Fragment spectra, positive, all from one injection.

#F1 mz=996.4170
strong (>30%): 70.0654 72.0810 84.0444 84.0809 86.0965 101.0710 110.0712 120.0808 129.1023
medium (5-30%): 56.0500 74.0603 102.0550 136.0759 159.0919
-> Small ions: 159.0919 C10H11N2+, 136.0759 C8H10NO+, 129.1023 C6H13N2O+, 120.0808 C8H10N+, 110.0712 C5H8N3+, 102.0550 C4H8NO2+, 101.0710 C4H9N2O+, 86.0965 C5H12N+, 84.0809 C5H10N+, 84.0444 C4H6NO+, 74.0603 C3H8NO+, 72.0810 C4H10N+, 70.0654 C4H8N+, 56.0500 C3H6N+. RT = 5.3 min

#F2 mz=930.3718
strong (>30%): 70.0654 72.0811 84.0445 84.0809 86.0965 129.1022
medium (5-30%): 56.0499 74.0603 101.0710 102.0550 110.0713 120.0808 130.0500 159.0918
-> Small ions: 159.0918 C10H11N2+, 130.0500 C5H8NO3+, 129.1022 C6H13N2O+, 120.0808 C8H10N+, 110.0713 C5H8N3+, 102.0550 C4H8NO2+, 101.0710 C4H9N2O+, 86.0965 C5H12N+, 84.0809 C5H10N+, 84.0445 C4H6NO+, 74.0603 C3H8NO+, 72.0811 C4H10N+, 70.0654 C4H8N+, 56.0499 C3H6N+. RT = 5.3 min

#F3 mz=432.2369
strong (>30%): 119.0492 [C8H7O+]
medium (5-30%): 95.0492 [C6H7O+] 105.0699 [C8H9+] 113.0597 [C6H9O2+] 121.0650 [C8H9O+] 131.0701 [C6H11O3+] 249.1120 [C14H17O4+] 267.1224 [C14H19O5+]
weak (<5%): 69.0340 71.0496 85.0649 [C5H9O+] 87.0442 120.0528 137.0599 [C8H9O2+]
-> C24H34NO6+; most likely C24H30O6 as [M+NH4]+. No structure assigned. RT = 5.4 min

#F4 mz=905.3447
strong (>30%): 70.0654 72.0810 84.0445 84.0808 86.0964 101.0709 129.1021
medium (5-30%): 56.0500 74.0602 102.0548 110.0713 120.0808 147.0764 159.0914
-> Small ions: 159.0914 C10H11N2+, 147.0764 C5H11N2O3+, 129.1021 C6H13N2O+, 120.0808 C8H10N+, 110.0713 C5H8N3+, 102.0548 C4H8NO2+, 101.0709 C4H9N2O+, 86.0964 C5H12N+, 84.0808 C5H10N+, 84.0445 C4H6NO+, 74.0602 C3H8NO+, 72.0810 C4H10N+, 70.0654 C4H8N+, 56.0500 C3H6N+. RT = 5.5 min

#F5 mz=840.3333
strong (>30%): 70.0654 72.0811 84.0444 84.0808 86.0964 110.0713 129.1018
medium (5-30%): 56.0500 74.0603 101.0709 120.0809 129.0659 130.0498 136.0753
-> Small ions: 130.0498 C5H8NO3+, 129.0659 C5H9N2O2+, 120.0809 C8H10N+, 110.0713 C5H8N3+, 101.0709 C4H9N2O+, 86.0964 C5H12N+, 84.0808 C5H10N+, 84.0444 C4H6NO+, 74.0603 C3H8NO+, 72.0811 C4H10N+, 70.0654 C4H8N+, 56.0500 C3H6N+. RT = 5.5 min

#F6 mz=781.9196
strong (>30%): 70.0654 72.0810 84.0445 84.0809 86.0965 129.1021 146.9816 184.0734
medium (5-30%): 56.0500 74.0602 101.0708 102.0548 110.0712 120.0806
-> Small ions: 129.1021 C6H13N2O+, 120.0806 C8H10N+, 110.0712 C5H8N3+, 102.0548 C4H8NO2+, 101.0708 C4H9N2O+, 86.0965 C5H12N+, 84.0809 C5H10N+, 84.0445 C4H6NO+, 74.0602 C3H8NO+, 72.0810 C4H10N+, 70.0654 C4H8N+, 56.0500 C3H6N+. RT = 5.5 min

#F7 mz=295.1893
strong (>30%): 57.0703 [C4H9+] 85.0284 [C4H5O2+] 101.0233 [C4H5O3+] 221.1172 [C13H17O3+]
medium (5-30%): 83.0856 [C6H11+] 133.1009 [C10H13+] 139.1117 [C9H15O+] 161.0961 [C11H13O+] 175.1116 [C12H15O+] 179.1064 [C11H15O2+] 193.1221 [C12H17O2+] 203.1065 239.1278 [C13H19O4+] 295.1893 [C17H27O4+ (precursor)]
-> C17H27O4+; most likely C17H26O4 as [M+H]+. No structure assigned. RT = 5.5 min

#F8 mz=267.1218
strong (>30%): 119.0491 [C8H7O+]
medium (5-30%): 57.0340 [C3H5O+] 69.0339 [C4H5O+] 83.0493 [C5H7O+] 93.0699 [C7H9+] 121.0647 [C8H9O+]
weak (<5%): 85.0284 95.0856 105.0700 120.0527 137.0599 196.0604 249.1118
-> Ion formula probably C14H19O5+. This scan alone may not settle the call. RT = 5.5 min

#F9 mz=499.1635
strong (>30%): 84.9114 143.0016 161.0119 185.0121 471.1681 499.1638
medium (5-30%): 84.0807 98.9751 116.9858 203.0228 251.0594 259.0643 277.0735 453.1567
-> Mass differences fit CO to 471.1681. Small ions: 84.0807 C5H10N+. RT = 5.6 min

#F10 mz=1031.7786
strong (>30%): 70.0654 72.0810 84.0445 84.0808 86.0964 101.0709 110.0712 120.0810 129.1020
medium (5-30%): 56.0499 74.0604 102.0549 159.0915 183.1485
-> Small ions: 159.0915 C10H11N2+, 129.1020 C6H13N2O+, 120.0810 C8H10N+, 110.0712 C5H8N3+, 102.0549 C4H8NO2+, 101.0709 C4H9N2O+, 86.0964 C5H12N+, 84.0808 C5H10N+, 84.0445 C4H6NO+, 74.0604 C3H8NO+, 72.0810 C4H10N+, 70.0654 C4H8N+, 56.0499 C3H6N+. RT = 5.6 min

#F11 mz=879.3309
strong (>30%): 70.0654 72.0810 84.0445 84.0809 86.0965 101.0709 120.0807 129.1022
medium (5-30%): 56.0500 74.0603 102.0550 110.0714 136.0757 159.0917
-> Small ions: 159.0917 C10H11N2+, 136.0757 C8H10NO+, 129.1022 C6H13N2O+, 120.0807 C8H10N+, 110.0714 C5H8N3+, 102.0550 C4H8NO2+, 101.0709 C4H9N2O+, 86.0965 C5H12N+, 84.0809 C5H10N+, 84.0445 C4H6NO+, 74.0603 C3H8NO+, 72.0810 C4H10N+, 70.0654 C4H8N+, 56.0500 C3H6N+. RT = 5.6 min

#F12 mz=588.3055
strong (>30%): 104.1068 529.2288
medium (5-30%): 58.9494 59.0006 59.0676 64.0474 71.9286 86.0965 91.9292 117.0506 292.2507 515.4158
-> Small ions: 104.1068 C5H14NO+, 86.0965 C5H12N+. RT = 5.9 min

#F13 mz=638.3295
strong (>30%): 81.0700 [C6H9+] 91.0541 [C7H7+] 98.9841 [H4O4P+] 119.0855 [C9H11+] 155.0103 [C3H8O5P+] 269.2259 [C20H29+] 287.2366 [C20H31O+] 361.2738 [C23H37O3+]
medium (5-30%): 67.0545 [C5H7+] 93.0698 [C7H9+] 95.0854 [C7H11+] 105.0698 [C8H9+] 133.1011 [C10H13+] 203.1793 [C15H23+]
-> A weak lead: LPI 20:4, C29H49O12P, [M+NH4]+. RT = 5.9 min

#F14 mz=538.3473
strong (>30%): 86.0965 [C5H12N+] 104.1069 [C5H14NO+] 240.0985 [C12H16O5+•] 276.1183 538.3491 [C26H53NO8P+ (precursor)]
medium (5-30%): 81.0700 [C6H9+] 124.9997 [C2H6O4P+] 172.0716 184.0725 [C5H15NO4P+] 196.0720 228.0979 246.1074 258.1084 337.2729 [C21H37O3+]
-> Ion formula probably C26H53NO8P+. This scan alone may not settle the call. RT = 5.9 min

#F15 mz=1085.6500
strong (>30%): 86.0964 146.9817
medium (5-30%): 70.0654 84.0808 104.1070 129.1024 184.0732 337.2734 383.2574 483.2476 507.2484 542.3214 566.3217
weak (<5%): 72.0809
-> Ion formula probably C56H97N2O14P2+. What was isolated is the M+2 isotope of that ion. RT = 6.0 min

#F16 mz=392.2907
strong (>30%): 132.0767 [C4H10N3O2+] 149.0233 [C8H5O3+]
medium (5-30%): 57.0702 [C4H9+] 71.0857 [C5H11+] 90.0549 [C3H8NO2+] 150.0266 392.2898 [C22H38N3O3+ (precursor)]
weak (<5%): 114.0662 167.0343
-> Ion formula probably C22H38N3O3+. Class: Carboxylic acids and derivatives. RT = 6.0 min

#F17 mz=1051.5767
strong (>30%): 104.1069 [C5H14NO+] 184.0733 [C5H15NO4P+]
medium (5-30%): 62.0604 [C2H8NO+] 86.0964 [C5H12N+] 105.1103 385.2737 483.2485 520.3395 526.2929 542.3213
weak (<5%): 60.0812 [C3H10N+] 146.9815 508.2820 521.3433
-> A weak lead: LPE 22:6, C27H44NO7P, [2M+H]+. Another ion of the same compound would help confirm this. RT = 6.0 min

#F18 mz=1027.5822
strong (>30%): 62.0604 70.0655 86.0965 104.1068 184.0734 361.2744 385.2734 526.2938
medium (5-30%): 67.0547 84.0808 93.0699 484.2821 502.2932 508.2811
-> Small ions: 104.1068 C5H14NO+, 93.0699 C7H9+, 86.0965 C5H12N+, 84.0808 C5H10N+, 70.0655 C4H8N+, 67.0547 C5H7+, 62.0604 C2H8NO+. RT = 6.0 min

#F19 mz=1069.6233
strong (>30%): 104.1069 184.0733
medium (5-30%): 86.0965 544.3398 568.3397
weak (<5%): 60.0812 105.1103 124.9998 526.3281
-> Small ions: 104.1069 C5H14NO+, 86.0965 C5H12N+. RT = 6.1 min

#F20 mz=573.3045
strong (>30%): 313.2729 [C19H37O3+]
medium (5-30%): 57.0703 [C4H9+] 71.0858 [C5H11+] 81.0699 [C6H9+] 83.0856 [C6H11+] 85.1012 [C6H13+] 95.0855 [C7H11+] 98.9841 [H4O4P+] 104.1069 155.0103 [C3H8O5P+] 184.0737 [C9H12O4+•] 314.2762
weak (<5%): 86.0965 109.1013 [C8H13+]
-> Probably LPI 16:0, C25H49O12P, as [M+H]+. RT = 6.1 min

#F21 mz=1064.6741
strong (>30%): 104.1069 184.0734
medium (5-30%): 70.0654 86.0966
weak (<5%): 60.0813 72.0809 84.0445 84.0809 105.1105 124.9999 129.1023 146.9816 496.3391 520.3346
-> Small ions: 104.1069 C5H14NO+, 86.0966 C5H12N+, 70.0654 C4H8N+. RT = 6.1 min

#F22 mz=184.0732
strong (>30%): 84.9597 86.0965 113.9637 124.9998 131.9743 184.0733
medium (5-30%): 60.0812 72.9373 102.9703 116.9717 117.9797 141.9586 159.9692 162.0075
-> Composition C5H15NO4P+; not identified further. May be an in-source fragment. Some main peaks are unassigned, so the spectrum may be mixed. RT = 6.1 min

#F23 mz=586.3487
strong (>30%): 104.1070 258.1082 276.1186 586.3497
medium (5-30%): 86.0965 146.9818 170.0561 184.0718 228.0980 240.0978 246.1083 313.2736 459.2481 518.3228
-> Ranked ion formulas (unconfirmed): C32H48N3O7+ (score 0.73, explains 95%). Under C32H48N3O7+: fragment formulas: 518.3228 C28H44N3O6+, 459.2481 C25H35N2O6+, 313.2736 C19H37O3+, 276.1186 C10H18N3O6+, 258.1082 C10H16N3O5+, 246.1083 C9H16N3O5+, 240.0978 C10H14N3O4+, 228.0980 C9H14N3O4+, 184.0718 C7H10N3O3+, 170.0561 C6H8N3O3+, 104.1070 C5H14NO+, 86.0965 C5H12N+. RT = 6.2 min

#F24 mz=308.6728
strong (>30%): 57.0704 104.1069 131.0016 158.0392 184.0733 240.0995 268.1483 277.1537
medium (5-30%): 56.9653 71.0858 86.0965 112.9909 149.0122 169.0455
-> Small ions: 104.1069 C5H14NO+, 86.0965 C5H12N+, 71.0858 C5H11+, 57.0704 C4H9+. RT = 6.3 min

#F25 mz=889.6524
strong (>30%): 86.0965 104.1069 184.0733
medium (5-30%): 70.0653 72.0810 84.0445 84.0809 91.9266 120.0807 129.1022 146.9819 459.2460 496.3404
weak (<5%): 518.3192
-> Small ions: 129.1022 C6H13N2O+, 120.0807 C8H10N+, 104.1069 C5H14NO+, 86.0965 C5H12N+, 84.0809 C5H10N+, 84.0445 C4H6NO+, 72.0810 C4H10N+, 70.0653 C4H8N+. RT = 6.3 min

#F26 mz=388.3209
strong (>30%): 93.0699 [C7H9+] 99.0440 [C5H7O2+] 388.3214 [C25H42NO2+ (precursor)]
medium (5-30%): 67.0545 [C5H7+] 79.0544 [C6H7+] 81.0700 [C6H9+] 85.0285 [C4H5O2+] 91.0543 [C7H7+] 95.0856 [C7H11+] 105.0699 [C8H9+] 117.0698 [C9H9+] 119.0856 [C9H11+] 131.0858 [C10H11+] 329.2474 [C22H33O2+]
-> A weak lead: FA 20:5 ester of choline, C25H42NO2, [M]+. RT = 6.4 min

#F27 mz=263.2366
strong (>30%): 67.0546 [C5H7+] 81.0700 [C6H9+] 95.0856 [C7H11+] 109.1014 [C8H13+] 245.2264 [C18H29+] 263.2372 [C18H31O+ (precursor)]
medium (5-30%): 57.0705 [C4H9+] 93.0699 [C7H9+] 121.1012 [C9H13+] 123.1167 [C9H15+] 135.1167 [C10H15+] 147.1172 [C11H15+] 149.1328 [C11H17+] 161.1327 [C12H17+]
-> Composition C18H31O+; not identified further. Class: Fatty Acyls. RT = 6.4 min

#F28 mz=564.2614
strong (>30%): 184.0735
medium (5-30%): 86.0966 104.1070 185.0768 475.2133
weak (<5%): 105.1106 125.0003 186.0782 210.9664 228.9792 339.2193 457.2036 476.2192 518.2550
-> Small ions: 104.1070 C5H14NO+, 86.0966 C5H12N+. RT = 6.4 min

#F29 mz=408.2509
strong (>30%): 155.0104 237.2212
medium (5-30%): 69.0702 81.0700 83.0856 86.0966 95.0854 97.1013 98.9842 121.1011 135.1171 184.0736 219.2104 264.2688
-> Small ions: 135.1171 C10H15+, 121.1011 C9H13+, 97.1013 C7H13+, 95.0854 C7H11+, 86.0966 C5H12N+, 83.0856 C6H11+, 81.0700 C6H9+, 69.0702 C5H9+. Ranked ion formulas (unconfirmed): C19H39NO6P+ (score 0.19, explains 96%). RT = 6.5 min
